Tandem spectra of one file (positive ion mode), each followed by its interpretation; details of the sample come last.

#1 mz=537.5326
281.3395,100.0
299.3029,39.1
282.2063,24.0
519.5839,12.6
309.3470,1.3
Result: Tentative composition C34H69N2O2+. A better scan would help confirm this. Some main peaks are unassigned, so the spectrum may be mixed. RT 57.5 min.

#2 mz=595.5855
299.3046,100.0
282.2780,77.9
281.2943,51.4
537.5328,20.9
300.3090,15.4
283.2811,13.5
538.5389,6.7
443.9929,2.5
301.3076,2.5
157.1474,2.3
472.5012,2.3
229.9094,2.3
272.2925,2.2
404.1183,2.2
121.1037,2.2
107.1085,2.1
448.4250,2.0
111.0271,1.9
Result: Ranked ion formulas (unconfirmed): C36H75N4O2+ 0.14. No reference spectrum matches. RT 57.5 min.

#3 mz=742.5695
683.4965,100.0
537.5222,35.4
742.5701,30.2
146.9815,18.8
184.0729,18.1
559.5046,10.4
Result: Tentative composition C40H82NNaO7P+. Likely class: Glycerophospholipids. Estimated probability 0.71. RT 57.5 min.

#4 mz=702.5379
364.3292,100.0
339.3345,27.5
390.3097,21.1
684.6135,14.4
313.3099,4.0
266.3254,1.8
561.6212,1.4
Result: Tentative composition C39H77NO7P+. A better scan would help confirm this. Some main peaks are unassigned, so the spectrum may be mixed. RT 57.6 min.

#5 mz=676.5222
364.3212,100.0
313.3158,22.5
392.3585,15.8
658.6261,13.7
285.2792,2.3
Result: Tentatively the lipid PC O-29:1 (C37H74NO7P, [M+H]+). A better scan would help confirm this. Estimated probability 0.68. RT 57.6 min.

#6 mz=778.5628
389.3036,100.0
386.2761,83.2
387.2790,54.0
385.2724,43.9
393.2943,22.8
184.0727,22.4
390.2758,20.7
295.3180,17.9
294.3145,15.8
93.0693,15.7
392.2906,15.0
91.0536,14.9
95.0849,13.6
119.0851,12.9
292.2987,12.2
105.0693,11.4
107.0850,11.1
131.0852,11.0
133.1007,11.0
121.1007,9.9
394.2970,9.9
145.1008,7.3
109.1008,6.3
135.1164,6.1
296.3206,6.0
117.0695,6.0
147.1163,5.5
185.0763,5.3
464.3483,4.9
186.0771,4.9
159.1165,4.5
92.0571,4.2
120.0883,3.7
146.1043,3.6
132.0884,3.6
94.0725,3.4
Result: By mass alone: 95.0849 C7H11+, 93.0693 C7H9+, 91.0536 C7H7+. Formula: undetermined. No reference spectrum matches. RT 57.7 min.

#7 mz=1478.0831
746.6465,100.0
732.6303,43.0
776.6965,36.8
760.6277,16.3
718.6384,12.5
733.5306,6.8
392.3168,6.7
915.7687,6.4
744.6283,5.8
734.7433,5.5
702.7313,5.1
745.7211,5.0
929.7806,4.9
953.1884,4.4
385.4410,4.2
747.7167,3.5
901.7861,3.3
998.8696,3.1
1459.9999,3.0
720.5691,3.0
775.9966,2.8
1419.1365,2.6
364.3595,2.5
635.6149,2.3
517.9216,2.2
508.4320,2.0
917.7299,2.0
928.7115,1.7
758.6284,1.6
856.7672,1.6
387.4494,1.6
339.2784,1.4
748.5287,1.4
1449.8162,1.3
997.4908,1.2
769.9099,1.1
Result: Tentative composition C82H156N2NaO14P2+. Another ion of the same compound would help confirm this. Some main peaks are unassigned, so the spectrum may be mixed. RT 57.8 min.

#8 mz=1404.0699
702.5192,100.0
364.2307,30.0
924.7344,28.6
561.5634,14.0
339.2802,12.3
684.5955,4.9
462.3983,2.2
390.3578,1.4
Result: Tentative composition C78H153N2O14P2+. Another ion of the same compound would help confirm this. Some main peaks are unassigned, so the spectrum may be mixed. RT 57.8 min.

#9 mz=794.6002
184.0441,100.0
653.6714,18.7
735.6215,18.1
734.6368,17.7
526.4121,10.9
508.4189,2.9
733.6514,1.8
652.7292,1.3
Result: Tentative composition C46H85NO7P+. A better scan would help confirm this. RT 57.8 min.

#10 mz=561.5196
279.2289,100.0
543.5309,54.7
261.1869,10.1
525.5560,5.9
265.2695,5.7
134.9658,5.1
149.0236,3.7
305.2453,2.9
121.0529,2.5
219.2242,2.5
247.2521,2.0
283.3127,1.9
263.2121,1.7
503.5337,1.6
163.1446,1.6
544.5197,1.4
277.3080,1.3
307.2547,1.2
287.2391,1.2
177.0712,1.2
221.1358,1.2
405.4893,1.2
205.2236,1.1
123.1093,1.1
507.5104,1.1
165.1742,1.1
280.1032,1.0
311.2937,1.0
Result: Tentative composition C37H69O3+. A better scan would help confirm this. Some main peaks are unassigned, so the spectrum may be mixed. RT 57.8 min.

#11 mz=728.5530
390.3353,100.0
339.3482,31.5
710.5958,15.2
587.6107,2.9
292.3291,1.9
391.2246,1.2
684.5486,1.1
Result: Tentative composition C41H79NO7P+. A better scan would help confirm this. Estimated probability 0.71. RT 58.0 min.

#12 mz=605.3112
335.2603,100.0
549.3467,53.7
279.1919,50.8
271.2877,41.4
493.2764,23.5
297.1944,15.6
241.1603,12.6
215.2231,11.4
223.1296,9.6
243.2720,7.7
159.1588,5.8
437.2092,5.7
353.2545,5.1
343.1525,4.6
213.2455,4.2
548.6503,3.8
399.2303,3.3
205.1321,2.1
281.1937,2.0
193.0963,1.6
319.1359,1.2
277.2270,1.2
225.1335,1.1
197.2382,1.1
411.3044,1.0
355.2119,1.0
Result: The ion is C33H51O6P2+. A better scan would help confirm this. Some main peaks are unassigned, so the spectrum may be mixed. RT 58.0 min.

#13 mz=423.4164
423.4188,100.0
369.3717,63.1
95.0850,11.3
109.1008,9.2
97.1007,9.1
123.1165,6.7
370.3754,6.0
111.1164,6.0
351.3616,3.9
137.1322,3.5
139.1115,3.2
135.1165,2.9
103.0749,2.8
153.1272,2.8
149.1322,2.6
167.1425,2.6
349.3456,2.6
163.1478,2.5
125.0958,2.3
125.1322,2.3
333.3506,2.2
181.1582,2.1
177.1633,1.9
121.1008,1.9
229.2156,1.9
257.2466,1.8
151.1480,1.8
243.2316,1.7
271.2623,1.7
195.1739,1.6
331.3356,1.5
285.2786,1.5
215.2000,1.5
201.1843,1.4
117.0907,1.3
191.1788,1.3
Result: By mass alone: 109.1008 C8H13+, 97.1007 C7H13+, 95.0850 C7H11+. Ranked ion formulas (unconfirmed): C28H55O2+ 0.86. The first would be C28H54O2 as [M+H]+. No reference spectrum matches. RT 58.1 min.

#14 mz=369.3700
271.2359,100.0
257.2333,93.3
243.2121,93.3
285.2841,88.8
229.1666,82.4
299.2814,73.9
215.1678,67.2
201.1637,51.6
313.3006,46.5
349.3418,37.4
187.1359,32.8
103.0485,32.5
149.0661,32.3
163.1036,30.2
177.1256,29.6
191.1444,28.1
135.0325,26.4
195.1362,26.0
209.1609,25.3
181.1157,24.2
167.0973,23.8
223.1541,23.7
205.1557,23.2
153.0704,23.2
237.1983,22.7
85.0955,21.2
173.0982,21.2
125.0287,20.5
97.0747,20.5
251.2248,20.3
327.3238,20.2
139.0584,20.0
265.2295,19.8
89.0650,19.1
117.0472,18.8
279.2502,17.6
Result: Neutral losses: C3H6 to 327.3238. Tentative composition C24H49O2+. Some main peaks are unassigned, so the spectrum may be mixed. RT 58.1 min.

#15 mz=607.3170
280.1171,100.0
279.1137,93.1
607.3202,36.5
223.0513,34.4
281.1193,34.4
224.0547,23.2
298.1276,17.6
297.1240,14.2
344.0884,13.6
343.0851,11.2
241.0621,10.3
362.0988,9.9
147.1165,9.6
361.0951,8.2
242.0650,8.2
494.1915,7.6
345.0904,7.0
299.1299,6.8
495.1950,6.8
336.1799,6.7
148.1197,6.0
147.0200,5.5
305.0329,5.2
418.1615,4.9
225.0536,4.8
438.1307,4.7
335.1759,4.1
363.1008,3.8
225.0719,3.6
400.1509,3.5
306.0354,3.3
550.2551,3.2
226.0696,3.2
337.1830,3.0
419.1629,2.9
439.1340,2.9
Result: Tentative composition C33H51O6P2+. What was isolated is the M+2 isotope of that ion. RT 58.1 min.

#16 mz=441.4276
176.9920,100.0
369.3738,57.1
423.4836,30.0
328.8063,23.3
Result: Tentative composition C28H57O3+. Another ion of the same compound would help confirm this. RT 58.1 min.

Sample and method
Source: Homo sapiens
Mass spectrometer: LTQ Orbitrap Velos
Sample: material: Calu-3 2B4 cells; time: 24 hours; treatment: MERS-CoV delta16 mutant infection; method: lipidomics, positive mode
Dataset: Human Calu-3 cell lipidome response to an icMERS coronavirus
